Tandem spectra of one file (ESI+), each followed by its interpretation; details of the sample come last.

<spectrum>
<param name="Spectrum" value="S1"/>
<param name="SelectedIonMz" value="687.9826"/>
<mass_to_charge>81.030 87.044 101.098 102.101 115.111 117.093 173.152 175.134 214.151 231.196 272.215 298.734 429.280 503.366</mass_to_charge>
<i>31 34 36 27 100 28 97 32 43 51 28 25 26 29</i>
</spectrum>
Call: Fragments with one fitting formula: 102.101 C4H12N3+, 87.044 C4H7O2+. tR 572 s.

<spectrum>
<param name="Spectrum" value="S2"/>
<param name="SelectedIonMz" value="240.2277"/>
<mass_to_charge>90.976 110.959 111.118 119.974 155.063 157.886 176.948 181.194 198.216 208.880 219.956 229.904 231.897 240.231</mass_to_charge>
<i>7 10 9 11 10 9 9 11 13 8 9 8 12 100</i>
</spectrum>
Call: Precursor loses C2H2O to 198.216. tR 599 s.

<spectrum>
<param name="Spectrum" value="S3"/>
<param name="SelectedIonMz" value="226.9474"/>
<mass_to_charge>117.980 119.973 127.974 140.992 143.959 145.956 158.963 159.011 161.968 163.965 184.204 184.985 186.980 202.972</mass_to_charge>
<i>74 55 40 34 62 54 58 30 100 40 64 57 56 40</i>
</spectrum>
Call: Likely inorganic or metal-containing ion. A better scan would help confirm this. tR 598 s.

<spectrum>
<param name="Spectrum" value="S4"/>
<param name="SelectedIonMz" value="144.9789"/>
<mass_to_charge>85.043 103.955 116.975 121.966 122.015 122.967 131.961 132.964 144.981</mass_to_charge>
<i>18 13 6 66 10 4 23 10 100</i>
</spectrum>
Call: Likely inorganic or metal-containing ion. tR 563 s.

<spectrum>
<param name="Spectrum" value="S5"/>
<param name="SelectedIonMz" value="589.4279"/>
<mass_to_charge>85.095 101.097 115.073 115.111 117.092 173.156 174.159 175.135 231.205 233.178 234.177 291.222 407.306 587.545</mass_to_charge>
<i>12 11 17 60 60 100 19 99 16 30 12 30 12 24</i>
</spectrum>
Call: No confident match or formula. tR 532 s.

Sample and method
Instrument: maXis
Preparation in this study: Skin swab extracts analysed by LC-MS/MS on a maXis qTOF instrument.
Run type: pooled QC
Dataset: skin swabs
Tags: skin swabs, lesions
